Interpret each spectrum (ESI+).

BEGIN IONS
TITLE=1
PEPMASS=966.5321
70.0659 41 C4H8N+
98.0608 3
120.0813 3
126.0552 4
169.1336 18 C9H17N2O+
263.1396 44 C14H19N2O3+
266.1156 4
292.1296 3
310.1405 4 C14H20N3O5+
360.1921 100 C19H26N3O4+
360.2137 4
381.2143 9
409.2094 18
437.8701 3
459.2605 5
480.2843 3
508.2782 18
649.2058 3
END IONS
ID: Ion C48H72N9O12+, likely [M+H]+ of C48H71N9O12; structure open. Confidence 0.74. RT = 674 s

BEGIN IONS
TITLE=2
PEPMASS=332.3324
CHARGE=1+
58.0284 2
63.0960 2
63.9373 2
70.0616 2
70.0660 3 C4H8N+
91.0549 18 C7H7+
95.0704 3
124.9166 2
144.0450 3
240.2691 10 C16H34N+
332.3319 100 C23H42N+ (precursor)
END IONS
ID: [M]+ of C23H42N; a weak lead is Benzyl-dimethyl-tetradecylammonium, CCCCCCCCCCCCCC[N+](C)(C)Cc1ccccc1 or something close to it. Likely class: Benzene and substituted derivatives. Confidence 0.62. RT = 660 s.
Chance of each structure: Benzyl-dimethyl-tetradecylammonium, CCCCCCCCCCCCCC[N+](C)(C)Cc1ccccc1 as [M]+: 0.62; N-benzylhexadecan-1-amine, CCCCCCCCCCCCCCCCNCc1ccccc1 as [M+H]+: 0.05; Piptamine(antibiotic), CCCCCCCCCCCCCCCN(C)Cc1ccccc1 as [M+H]+: 0.04; something else: 0.29

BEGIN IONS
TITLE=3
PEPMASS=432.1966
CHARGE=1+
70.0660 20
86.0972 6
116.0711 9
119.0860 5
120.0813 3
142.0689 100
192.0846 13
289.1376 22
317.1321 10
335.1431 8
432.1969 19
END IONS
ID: By mass alone: 119.0860 C9H11+, 116.0711 C5H10NO2+. Tentative formulas, best first: C22H30N3O4S+ (score 0.15, explains 74%). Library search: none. RT = 670 s

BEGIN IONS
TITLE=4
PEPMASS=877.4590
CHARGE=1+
70.0660 100 C4H8N+
109.0765 12 C6H9N2+
132.0810 9 C9H10N+
155.0820 38 C7H11N2O2+
183.1499 33 C10H19N2O+
201.1392 22 C13H17N2+
229.1342 10 C14H17N2O+
230.1141 36 C9H16N3O4+
244.1295 10 C10H18N3O4+
257.1288 28 C15H17N2O2+
337.2253 48 C17H29N4O3+
365.2194 24
508.2551 7 C26H38NO9+
587.5041 7
594.3259 34 C27H44N7O8+
738.4647 7
774.6050 7
850.4457 8
END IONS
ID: Ion C43H61N10O10+, likely [M+H]+ of C43H60N10O10; structure open. Confidence 0.74. RT = 675 s

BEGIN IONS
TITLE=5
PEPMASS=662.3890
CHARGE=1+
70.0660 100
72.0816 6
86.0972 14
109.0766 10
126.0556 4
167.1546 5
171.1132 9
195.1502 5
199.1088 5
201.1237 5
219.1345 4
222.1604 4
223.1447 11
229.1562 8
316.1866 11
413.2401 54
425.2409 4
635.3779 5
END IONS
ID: By mass alone: 171.1132 C8H15N2O2+, 167.1546 C10H19N2+, 109.0766 C6H9N2+. No formula scored well. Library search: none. RT = 676 s

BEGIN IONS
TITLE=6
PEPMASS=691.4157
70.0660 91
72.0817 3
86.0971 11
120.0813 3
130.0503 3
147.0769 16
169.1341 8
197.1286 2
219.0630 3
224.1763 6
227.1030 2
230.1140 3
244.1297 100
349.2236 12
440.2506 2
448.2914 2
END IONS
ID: By mass alone: 169.1341 C9H17N2O+, 147.0769 C5H11N2O3+, 86.0971 C5H12N+. No formula scored well. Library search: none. RT = 662 s

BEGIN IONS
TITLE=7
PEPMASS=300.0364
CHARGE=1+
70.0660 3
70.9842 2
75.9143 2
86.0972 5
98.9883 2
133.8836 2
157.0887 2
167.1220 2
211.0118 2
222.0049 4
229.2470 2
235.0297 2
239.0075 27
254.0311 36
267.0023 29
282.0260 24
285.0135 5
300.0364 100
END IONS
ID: Neutral losses: H2O to 282.0260, CH2O2 to 254.0311. By mass alone: 86.0972 C5H12N+. Tentative formulas, best first: C12H14NO4S2+ (score 0.41, explains 69%). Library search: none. RT = 679 s

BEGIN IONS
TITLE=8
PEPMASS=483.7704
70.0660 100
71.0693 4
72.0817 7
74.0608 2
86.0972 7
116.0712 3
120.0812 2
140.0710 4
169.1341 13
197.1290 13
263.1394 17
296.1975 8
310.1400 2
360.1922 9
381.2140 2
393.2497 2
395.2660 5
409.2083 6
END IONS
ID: By mass alone: 169.1341 C9H17N2O+, 86.0972 C5H12N+. No formula scored well. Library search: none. RT = 673 s

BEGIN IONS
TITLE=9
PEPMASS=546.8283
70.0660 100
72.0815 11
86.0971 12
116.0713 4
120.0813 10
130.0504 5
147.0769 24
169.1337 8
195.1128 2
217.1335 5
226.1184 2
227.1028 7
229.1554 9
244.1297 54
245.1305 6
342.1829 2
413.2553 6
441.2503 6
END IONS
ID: By mass alone: 169.1337 C9H17N2O+, 147.0769 C5H11N2O3+, 120.0813 C8H10N+, 86.0971 C5H12N+, 72.0815 C4H10N+. No formula scored well. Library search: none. RT = 666 s

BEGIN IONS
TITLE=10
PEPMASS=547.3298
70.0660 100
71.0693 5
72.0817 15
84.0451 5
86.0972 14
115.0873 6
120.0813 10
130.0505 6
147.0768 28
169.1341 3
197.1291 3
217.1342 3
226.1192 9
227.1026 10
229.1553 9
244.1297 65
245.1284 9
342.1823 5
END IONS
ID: By mass alone: 147.0768 C5H11N2O3+, 130.0505 C5H8NO3+, 120.0813 C8H10N+, 115.0873 C5H11N2O+, 86.0972 C5H12N+, 84.0451 C4H6NO+. No formula scored well. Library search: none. RT = 667 s

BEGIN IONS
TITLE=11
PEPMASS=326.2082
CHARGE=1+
70.0660 100 C4H8N+
86.0969 5 C5H12N+
126.0554 7 C6H8NO2+
209.8012 6
229.1553 91 C11H21N2O3+
243.8564 5
245.2625 4
326.2082 67 C16H28N3O4+ (precursor)
END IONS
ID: [M+H]+ of C16H27N3O4; a weak lead is Pro-Pro-Ile, CCC(C)C(NC(=O)C1CCCN1C(=O)C1CCCN1)C(=O)O or something close to it. Likely class: Polypeptides. Confidence 0.52. RT = 680 s.
Chance of each structure for C16H27N3O4 [M+H]+: Pro-Pro-Ile, CCC(C)C(NC(=O)C1CCCN1C(=O)C1CCCN1)C(=O)O: 0.05; Pro-Pro-Leu, CC(C)CC(NC(=O)C1CCCN1C(=O)C1CCCN1)C(=O)O: 0.05; something else: 0.90

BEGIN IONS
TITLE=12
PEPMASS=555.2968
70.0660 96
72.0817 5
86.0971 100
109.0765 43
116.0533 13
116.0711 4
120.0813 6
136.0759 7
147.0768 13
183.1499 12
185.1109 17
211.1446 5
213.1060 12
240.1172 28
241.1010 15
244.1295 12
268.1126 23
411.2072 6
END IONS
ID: By mass alone: 147.0768 C5H11N2O3+, 136.0759 C8H10NO+, 120.0813 C8H10N+, 109.0765 C6H9N2+, 86.0971 C5H12N+. No formula scored well. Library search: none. RT = 679 s

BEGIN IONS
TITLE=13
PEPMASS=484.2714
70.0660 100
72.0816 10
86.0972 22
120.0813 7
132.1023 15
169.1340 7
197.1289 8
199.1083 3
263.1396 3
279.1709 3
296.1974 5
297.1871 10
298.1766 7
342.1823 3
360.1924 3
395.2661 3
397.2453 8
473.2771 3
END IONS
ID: By mass alone: 169.1340 C9H17N2O+, 132.1023 C6H14NO2+, 120.0813 C8H10N+, 86.0972 C5H12N+. No formula scored well. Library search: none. RT = 681 s

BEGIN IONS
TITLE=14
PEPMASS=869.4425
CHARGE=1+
70.0660 100 C4H8N+
120.0814 4 C8H10N+
199.1082 21 C9H15N2O3+
217.1342 39 C13H17N2O+
227.1030 31 C10H15N2O4+
229.1187 4 C10H17N2O4+
245.1148 3
245.1278 4
247.1303 4
288.1707 3
344.1823 88 C15H26N3O6+
362.9288 3
379.1986 12
471.2253 4
526.2703 5
588.3035 19
620.7813 3
668.4883 3
END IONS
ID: Ion C42H61N8O12+, likely [M+H]+ of C42H60N8O12; structure open. Confidence 0.72. RT = 663 s

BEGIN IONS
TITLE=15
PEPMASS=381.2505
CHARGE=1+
70.0660 34 C4H8N+
84.0816 2
86.0971 28 C5H12N+
109.0766 100 C6H9N2+
116.0713 2
132.1018 2
167.1546 13 C10H19N2+
195.1494 6 C11H19N2O+
222.1606 35 C12H20N3O+
223.1442 16 C12H19N2O2+
250.1552 8 C13H20N3O2+
354.2388 13
END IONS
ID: Ion C19H33N4O4+, likely [M+H]+ of C19H32N4O4; structure open. Likely class: Carboxylic acids and derivatives. Confidence 0.86. RT = 682 s

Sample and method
Source: Pseudomonas baetica
Instrument: Q Exactive
Preparation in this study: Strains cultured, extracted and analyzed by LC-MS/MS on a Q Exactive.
Strain: 04-6(1)
Dataset: Tiny Earth JGI strains Batch 1
MassIVE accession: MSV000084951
